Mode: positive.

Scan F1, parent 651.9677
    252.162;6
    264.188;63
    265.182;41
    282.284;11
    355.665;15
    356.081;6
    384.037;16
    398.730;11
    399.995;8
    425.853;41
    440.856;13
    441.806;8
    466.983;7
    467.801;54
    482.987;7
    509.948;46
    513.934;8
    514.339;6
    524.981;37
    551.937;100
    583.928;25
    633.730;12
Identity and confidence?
Reads as inorganic or metal-containing ion. (p = 0.65). Retention time: 36.4 min.

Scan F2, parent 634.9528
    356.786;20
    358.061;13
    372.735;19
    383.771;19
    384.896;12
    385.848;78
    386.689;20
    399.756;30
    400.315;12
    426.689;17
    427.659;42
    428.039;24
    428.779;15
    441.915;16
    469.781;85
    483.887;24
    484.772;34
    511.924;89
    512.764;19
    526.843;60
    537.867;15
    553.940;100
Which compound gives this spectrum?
Reads as inorganic or metal-containing ion. (p = 0.65). Retention time: 36.4 min.

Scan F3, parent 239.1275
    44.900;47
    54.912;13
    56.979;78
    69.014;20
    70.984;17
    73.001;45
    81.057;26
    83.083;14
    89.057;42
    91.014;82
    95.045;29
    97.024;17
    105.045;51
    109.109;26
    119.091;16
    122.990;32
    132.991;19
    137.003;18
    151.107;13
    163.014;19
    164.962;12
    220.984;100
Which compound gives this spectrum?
Formula: undetermined. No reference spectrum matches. Retention time: 36.4 min.

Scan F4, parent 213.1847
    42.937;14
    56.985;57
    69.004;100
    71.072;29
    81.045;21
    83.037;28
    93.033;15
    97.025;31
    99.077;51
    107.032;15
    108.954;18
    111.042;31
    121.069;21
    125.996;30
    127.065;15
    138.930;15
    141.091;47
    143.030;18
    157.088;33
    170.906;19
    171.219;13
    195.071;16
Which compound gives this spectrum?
Formula: undetermined. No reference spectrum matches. Retention time: 36.4 min.

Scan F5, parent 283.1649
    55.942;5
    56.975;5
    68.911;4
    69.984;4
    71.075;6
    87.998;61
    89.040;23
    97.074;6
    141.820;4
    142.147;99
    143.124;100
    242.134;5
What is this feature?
Tentative composition C14H23N2O4+. This scan alone may not settle the call. Much of the strong signal is not assigned to this ion. Retention time: 36.4 min.

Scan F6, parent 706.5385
    184.108;100
    185.094;11 <C6H18O4P+>
    185.971;7
What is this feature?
Tentative composition C38H77NO8P+. Likely class: Glycerophospholipids. (p = 0.72). Retention time: 36.4 min.

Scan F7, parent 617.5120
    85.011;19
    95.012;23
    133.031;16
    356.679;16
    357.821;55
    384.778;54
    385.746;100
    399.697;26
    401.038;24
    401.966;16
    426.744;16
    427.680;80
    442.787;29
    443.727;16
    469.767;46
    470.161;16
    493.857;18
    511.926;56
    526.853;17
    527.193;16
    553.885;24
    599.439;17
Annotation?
Reads as inorganic or metal-containing ion. (p = 0.65). Retention time: 36.4 min.

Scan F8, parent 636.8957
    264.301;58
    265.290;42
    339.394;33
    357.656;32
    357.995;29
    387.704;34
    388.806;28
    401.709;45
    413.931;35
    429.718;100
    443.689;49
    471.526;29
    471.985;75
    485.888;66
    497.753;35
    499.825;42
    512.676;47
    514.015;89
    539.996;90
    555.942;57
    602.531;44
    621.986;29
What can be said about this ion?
Reads as inorganic or metal-containing ion. (p = 0.65). Retention time: 36.4 min.

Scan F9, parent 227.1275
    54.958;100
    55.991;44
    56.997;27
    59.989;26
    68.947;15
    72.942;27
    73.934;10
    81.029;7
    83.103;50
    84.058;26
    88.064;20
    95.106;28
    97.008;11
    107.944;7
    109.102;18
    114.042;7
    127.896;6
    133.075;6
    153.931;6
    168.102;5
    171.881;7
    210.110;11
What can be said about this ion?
Ion formula C12H19O4+; adduct and structure open. This scan alone may not settle the call. Much of the strong signal is not assigned to this ion. Retention time: 36.4 min.

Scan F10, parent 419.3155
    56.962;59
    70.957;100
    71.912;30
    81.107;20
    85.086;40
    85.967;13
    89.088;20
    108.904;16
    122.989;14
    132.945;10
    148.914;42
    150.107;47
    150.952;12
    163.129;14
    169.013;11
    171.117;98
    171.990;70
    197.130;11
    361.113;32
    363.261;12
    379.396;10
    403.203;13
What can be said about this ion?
Tentative composition C26H43O4+. Much of the strong signal is not assigned to this ion. Retention time: 36.4 min.

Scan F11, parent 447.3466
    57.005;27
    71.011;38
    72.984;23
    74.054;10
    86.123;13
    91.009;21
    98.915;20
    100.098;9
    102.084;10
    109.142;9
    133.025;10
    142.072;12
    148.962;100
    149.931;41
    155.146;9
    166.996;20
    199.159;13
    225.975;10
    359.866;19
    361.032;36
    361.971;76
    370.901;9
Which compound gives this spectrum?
Tentative composition C28H47O4+. Much of the strong signal is not assigned to this ion. Retention time: 36.4 min.

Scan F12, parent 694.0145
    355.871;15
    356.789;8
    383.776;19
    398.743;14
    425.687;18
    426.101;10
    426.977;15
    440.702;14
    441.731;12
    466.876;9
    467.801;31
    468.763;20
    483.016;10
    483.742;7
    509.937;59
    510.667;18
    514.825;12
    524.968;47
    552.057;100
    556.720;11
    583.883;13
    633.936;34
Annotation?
Reads as inorganic or metal-containing ion. (p = 0.65). Retention time: 36.4 min.

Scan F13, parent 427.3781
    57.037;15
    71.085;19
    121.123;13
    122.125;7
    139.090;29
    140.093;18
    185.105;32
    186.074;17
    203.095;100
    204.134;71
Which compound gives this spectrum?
Ion formula C26H51O4+; adduct and structure open. This scan alone may not settle the call. Much of the strong signal is not assigned to this ion. Retention time: 36.4 min.

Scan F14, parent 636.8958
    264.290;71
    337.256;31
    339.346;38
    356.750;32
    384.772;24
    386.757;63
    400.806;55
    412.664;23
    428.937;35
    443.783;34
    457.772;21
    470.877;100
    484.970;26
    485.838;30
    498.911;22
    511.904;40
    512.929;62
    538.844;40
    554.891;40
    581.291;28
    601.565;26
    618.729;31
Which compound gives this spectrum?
Reads as inorganic or metal-containing ion. (p = 0.65). Retention time: 36.4 min.

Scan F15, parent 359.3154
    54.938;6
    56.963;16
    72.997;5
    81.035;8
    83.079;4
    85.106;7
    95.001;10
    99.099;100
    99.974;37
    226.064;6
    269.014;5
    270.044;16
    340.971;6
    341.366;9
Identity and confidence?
Tentative composition C21H43O4+. This scan alone may not settle the call. Much of the strong signal is not assigned to this ion. Retention time: 36.4 min.

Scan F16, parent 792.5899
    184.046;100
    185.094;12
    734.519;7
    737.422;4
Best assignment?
Tentative composition C46H83NO7P+. Retention time: 36.4 min.

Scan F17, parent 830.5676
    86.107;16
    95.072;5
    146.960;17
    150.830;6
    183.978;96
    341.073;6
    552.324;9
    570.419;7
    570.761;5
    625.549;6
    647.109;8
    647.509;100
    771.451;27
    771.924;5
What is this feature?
Tentative composition C46H82NNaO8P+. Retention time: 36.4 min.

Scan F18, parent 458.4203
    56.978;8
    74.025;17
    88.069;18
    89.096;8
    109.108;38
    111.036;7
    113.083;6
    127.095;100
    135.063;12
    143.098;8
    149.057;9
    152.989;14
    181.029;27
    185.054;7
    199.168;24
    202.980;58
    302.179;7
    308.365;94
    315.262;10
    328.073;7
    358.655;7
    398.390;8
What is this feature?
Tentative composition C27H56NO4+. Much of the strong signal is not assigned to this ion. Retention time: 36.4 min.

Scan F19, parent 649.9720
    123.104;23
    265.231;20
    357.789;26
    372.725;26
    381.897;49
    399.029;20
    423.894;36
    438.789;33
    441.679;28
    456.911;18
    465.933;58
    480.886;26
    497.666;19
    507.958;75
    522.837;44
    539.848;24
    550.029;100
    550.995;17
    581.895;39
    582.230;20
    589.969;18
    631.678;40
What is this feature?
Reads as inorganic or metal-containing ion. (p = 0.65). Retention time: 36.4 min.

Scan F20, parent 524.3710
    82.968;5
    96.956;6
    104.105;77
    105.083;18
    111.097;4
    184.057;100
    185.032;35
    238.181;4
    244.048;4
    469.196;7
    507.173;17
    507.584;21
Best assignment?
Ion formula C26H55NO7P+; adduct and structure open. Retention time: 36.4 min.

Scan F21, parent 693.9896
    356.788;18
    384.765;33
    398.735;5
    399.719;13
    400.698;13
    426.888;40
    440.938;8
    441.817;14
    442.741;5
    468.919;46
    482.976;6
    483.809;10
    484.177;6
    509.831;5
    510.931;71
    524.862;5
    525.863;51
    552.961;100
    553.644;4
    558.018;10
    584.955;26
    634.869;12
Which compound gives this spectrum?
Reads as inorganic or metal-containing ion. (p = 0.65). Retention time: 36.4 min.

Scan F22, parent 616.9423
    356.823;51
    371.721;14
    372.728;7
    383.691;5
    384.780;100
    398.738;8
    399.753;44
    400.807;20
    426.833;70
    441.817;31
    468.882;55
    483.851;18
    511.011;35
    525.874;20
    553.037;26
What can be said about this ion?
Reads as inorganic or metal-containing ion. (p = 0.65). Retention time: 36.4 min.

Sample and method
Sample origin: Homo sapiens
Acquired on: Orbitrap Eclipse
Preparation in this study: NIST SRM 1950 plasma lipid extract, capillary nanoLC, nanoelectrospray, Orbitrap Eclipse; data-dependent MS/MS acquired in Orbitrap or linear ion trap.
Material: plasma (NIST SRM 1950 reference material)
Method: MS/MS in quadrupole linear ion trap
Project: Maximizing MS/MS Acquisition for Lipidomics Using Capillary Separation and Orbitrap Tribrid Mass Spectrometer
